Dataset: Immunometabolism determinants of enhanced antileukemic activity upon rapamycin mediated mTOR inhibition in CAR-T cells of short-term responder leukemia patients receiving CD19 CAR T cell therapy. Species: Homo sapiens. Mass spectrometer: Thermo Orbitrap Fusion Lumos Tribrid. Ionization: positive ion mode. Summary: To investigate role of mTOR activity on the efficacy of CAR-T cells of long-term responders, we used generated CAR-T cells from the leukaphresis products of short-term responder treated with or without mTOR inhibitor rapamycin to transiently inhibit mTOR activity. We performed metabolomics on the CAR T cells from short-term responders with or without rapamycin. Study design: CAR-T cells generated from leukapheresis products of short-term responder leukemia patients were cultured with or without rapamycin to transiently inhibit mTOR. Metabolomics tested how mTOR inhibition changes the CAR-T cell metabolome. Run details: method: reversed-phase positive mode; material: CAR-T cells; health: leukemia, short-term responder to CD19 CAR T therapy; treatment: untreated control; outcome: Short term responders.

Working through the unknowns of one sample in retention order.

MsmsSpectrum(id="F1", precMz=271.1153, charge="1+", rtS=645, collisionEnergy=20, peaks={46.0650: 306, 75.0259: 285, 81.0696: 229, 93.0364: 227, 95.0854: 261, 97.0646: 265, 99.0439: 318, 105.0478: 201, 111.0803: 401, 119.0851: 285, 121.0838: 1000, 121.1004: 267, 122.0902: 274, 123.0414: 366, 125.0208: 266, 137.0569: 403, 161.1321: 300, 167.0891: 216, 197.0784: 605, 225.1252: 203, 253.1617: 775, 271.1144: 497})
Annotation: Ion formula probably C11H20NaO6+. This spectrum alone may not be enough to confirm it.

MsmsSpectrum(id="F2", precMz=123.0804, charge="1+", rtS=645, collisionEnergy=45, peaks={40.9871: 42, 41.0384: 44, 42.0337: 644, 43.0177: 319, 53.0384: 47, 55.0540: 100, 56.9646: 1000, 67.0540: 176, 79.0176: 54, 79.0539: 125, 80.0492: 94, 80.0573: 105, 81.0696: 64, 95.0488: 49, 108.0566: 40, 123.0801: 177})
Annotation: Ion C8H11O+, likely [M+H]+ of C8H10O; structure open. Some main peaks are unassigned, so the spectrum may be mixed.

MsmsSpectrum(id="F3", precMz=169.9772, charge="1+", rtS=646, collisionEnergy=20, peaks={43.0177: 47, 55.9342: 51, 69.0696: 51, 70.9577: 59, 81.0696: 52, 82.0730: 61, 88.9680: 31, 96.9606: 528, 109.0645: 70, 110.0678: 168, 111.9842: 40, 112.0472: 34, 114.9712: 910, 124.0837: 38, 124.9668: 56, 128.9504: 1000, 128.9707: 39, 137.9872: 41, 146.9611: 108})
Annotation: Reads as inorganic or metal-containing ion.
